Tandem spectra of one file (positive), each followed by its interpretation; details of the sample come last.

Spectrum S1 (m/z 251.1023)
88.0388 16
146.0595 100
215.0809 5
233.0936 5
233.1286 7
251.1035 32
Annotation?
Ion C12H15N2O4+, likely [M+H]+ of C12H14N2O4; structure open. Estimated probability 0.80. tR 120 s.
Peak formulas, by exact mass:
  251.1035 = C12H15N2O4+ (precursor)
  215.0809 = C12H11N2O2+ (2 H2O lost)
  146.0595 = C9H8NO+
  88.0388 = C3H6NO2+
Ranked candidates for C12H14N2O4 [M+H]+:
  COC(=O)C(N)CC1(O)C(=O)Nc2ccccc21 (in silico): 0.10
  something else: 0.90

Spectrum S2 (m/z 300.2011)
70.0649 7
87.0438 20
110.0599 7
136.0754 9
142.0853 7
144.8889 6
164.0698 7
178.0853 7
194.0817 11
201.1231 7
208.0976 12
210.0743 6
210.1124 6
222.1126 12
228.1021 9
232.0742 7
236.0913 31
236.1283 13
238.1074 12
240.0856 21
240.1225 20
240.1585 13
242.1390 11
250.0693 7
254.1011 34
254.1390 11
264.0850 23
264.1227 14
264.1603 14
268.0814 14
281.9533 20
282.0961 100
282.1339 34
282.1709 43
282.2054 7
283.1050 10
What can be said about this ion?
Ion formula C12H30NO7+; adduct and structure open. This scan alone may not settle the call. tR 137 s.

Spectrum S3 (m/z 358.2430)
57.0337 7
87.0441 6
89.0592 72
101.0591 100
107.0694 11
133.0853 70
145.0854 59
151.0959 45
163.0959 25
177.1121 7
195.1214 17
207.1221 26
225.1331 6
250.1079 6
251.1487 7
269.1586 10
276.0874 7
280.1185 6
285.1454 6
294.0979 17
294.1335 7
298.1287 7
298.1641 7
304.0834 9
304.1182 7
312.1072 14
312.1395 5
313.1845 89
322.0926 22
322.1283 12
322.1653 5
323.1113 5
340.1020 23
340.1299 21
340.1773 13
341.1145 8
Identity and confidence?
Ion C15H36NO8+, likely [M+NH4]+ of C15H32O8; structure open. Estimated probability 0.84. tR 140 s.
Peak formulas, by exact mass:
  313.1845 = C13H29O8+ (C2H7N lost)
  269.1586 = C11H25O7+ (C4H11NO lost)
  225.1331 = C9H21O6+
  195.1214 = C8H19O5+
  177.1121 = C8H17O4+
  163.0959 = C7H15O4+
  151.0959 = C6H15O4+
  145.0854 = C7H13O3+
  133.0853 = C6H13O3+
  107.0694 = C4H11O3+
  101.0591 = C5H9O2+
  89.0592 = C4H9O2+
  87.0441 = C4H7O2+
  57.0337 = C3H5O+

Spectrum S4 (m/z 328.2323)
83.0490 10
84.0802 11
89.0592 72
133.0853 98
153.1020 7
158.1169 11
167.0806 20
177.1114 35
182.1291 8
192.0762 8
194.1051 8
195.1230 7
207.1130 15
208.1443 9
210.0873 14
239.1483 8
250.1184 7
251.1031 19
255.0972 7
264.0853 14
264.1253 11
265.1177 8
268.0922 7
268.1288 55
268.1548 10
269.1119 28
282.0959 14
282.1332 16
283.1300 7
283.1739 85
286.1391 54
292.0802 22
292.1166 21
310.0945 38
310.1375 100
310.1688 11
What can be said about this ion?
Ion formula probably C14H34NO7+. This scan alone may not settle the call. tR 137 s.

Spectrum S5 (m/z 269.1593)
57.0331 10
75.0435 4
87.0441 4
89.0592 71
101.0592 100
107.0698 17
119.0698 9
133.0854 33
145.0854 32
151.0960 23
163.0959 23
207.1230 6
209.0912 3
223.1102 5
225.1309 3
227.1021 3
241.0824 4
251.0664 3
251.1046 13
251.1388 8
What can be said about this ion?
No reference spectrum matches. Formula candidates: C11H25O7+, score 0.76. The first would be C11H24O7 as [M+H]+. If C11H25O7+: assigned ions: 207.1230 C9H19O5+, 163.0959 C7H15O4+, 151.0960 C6H15O4+, 145.0854 C7H13O3+, 133.0854 C6H13O3+, 119.0698 C5H11O3+, 107.0698 C4H11O3+, 101.0592 C5H9O2+, 89.0592 C4H9O2+, 87.0441 C4H7O2+, 57.0331 C3H5O+. tR 112 s.

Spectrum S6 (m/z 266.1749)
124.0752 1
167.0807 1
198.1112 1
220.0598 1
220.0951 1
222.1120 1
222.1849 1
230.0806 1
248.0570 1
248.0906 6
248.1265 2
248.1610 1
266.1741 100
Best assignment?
Ion formula probably C15H24NO3+. This scan alone may not settle the call. tR 120 s.

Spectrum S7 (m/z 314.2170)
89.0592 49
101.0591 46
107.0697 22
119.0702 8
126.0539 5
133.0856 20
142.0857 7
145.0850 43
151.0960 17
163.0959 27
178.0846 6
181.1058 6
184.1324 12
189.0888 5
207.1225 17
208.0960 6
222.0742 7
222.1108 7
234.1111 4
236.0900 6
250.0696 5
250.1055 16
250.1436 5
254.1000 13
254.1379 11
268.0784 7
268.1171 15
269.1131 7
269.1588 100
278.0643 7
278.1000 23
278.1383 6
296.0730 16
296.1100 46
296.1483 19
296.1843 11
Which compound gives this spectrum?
Ion C13H32NO7+, likely [M+NH4]+ of C13H28O7; structure open. Estimated probability 0.80. tR 115 s.
Peak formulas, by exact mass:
  269.1588 = C11H25O7+ (C2H7N lost)
  184.1324 = C10H18NO2+
  181.1058 = C7H17O5+
  163.0959 = C7H15O4+
  151.0960 = C6H15O4+
  145.0850 = C7H13O3+
  133.0856 = C6H13O3+
  119.0702 = C5H11O3+
  107.0697 = C4H11O3+
  101.0591 = C5H9O2+
  89.0592 = C4H9O2+

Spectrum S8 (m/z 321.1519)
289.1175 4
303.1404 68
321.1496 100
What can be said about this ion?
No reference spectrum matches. Formula candidates: C18H25O3S+, score 0.81. The first would be C18H24O3S as [M+H]+. Mass differences fit H2O to 303.1404. tR 140 s.

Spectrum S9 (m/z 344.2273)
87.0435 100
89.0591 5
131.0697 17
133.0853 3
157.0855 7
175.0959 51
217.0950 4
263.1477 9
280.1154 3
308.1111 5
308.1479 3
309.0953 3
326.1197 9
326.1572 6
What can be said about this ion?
Tentatively heptaethylene glycol, OCCOCCOCCOCCOCCOCCOCCO (C14H30O8, [M+NH4]+). Estimated probability 0.66. tR 139 s.
Peak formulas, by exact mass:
  263.1477 = C12H23O6+ (C2H11NO2 lost)
  175.0959 = C8H15O4+
  157.0855 = C8H13O3+
  131.0697 = C6H11O3+
  89.0591 = C4H9O2+
  87.0435 = C4H7O2+
Ranked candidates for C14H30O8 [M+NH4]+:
  heptaethylene glycol, OCCOCCOCCOCCOCCOCCOCCO: 0.66
  something else: 0.34

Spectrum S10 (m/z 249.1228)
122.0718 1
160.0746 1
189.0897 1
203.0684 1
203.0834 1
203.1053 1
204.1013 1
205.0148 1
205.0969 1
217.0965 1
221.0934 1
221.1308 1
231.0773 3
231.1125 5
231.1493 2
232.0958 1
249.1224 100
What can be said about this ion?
Ion formula C13H17N2O3+; adduct and structure open. tR 131 s.

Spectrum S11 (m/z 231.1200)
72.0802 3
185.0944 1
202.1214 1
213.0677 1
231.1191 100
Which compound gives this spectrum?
Ion formula C9H20NaO5+; adduct and structure open. Another ion of the same compound would help confirm this. tR 140 s.

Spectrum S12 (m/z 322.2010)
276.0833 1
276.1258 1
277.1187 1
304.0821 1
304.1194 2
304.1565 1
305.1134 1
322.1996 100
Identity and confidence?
Ion formula probably C18H28NO4+. This scan alone may not settle the call. tR 124 s.

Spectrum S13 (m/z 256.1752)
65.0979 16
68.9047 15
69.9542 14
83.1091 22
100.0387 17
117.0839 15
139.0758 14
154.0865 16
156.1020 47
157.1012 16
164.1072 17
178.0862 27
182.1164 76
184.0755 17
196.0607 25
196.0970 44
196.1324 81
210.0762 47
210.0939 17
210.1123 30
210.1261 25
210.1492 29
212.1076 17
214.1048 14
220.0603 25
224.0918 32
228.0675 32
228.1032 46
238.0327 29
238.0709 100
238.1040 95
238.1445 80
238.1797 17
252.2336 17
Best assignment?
Ion formula probably C10H26NO6+. Another ion of the same compound would help confirm this. tR 129 s.

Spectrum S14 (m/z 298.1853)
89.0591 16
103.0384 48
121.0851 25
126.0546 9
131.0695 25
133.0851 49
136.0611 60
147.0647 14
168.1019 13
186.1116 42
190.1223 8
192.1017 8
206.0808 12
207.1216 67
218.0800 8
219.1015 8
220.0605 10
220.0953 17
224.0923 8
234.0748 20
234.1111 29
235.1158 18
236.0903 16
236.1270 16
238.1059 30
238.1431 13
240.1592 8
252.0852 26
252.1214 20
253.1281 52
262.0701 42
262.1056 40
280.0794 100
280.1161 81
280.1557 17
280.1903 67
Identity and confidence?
Ion formula C12H28NO7+; adduct and structure open. This scan alone may not settle the call. tR 132 s.

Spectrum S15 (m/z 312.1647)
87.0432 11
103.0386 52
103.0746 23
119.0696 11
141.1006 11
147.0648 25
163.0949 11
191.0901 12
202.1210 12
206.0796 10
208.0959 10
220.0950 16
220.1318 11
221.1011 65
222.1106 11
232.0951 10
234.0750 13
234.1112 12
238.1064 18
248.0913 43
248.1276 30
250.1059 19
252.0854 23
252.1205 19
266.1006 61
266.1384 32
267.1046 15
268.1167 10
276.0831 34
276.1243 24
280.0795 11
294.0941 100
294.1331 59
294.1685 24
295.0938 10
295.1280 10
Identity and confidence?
Ion formula probably C12H26NO8+. This scan alone may not settle the call. tR 136 s.

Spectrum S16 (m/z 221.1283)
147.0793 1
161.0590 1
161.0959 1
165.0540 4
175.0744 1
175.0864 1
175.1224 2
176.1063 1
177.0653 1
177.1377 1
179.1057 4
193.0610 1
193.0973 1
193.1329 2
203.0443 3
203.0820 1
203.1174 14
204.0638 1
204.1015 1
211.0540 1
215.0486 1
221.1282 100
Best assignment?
Ion C12H17N2O2+, likely [M+H]+ of C12H16N2O2; structure open. Estimated probability 0.77. tR 124 s.
Peak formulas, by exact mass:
  221.1282 = C12H17N2O2+ (precursor)
  203.1174 = C12H15N2O+ (H2O lost)
  193.1329 = C11H17N2O+ (CO lost)
  193.0973 = C10H13N2O2+ (C2H4 lost)
  179.1057 = C11H15O2+ (CH2N2 lost)
  177.0653 = C9H9N2O2+ (C3H8 lost)
  176.1063 = C11H14NO+ (CH3NO lost)
  175.1224 = C11H15N2+ (CH2O2 lost)
  175.0864 = C10H11N2O+ (C2H6O lost)
  175.0744 = C11H11O2+ (CH6N2 lost)
  161.0959 = C11H13O+ (CH4N2O lost)
  161.0590 = C10H9O2+ (C2H8N2 lost)
  147.0793 = C10H11O+ (C2H6N2O lost)
Ranked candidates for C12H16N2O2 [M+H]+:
  4-(5,6,7,8-tetrahydro-1,8-naphthyridin-2-yl)butanoic acid, O=C(O)CCCc1ccc2c(n1)NCCC2: 0.15
  something else: 0.85

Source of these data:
Source given for the study: environmental samples
MS platform: LTQ Orbitrap Elite
Study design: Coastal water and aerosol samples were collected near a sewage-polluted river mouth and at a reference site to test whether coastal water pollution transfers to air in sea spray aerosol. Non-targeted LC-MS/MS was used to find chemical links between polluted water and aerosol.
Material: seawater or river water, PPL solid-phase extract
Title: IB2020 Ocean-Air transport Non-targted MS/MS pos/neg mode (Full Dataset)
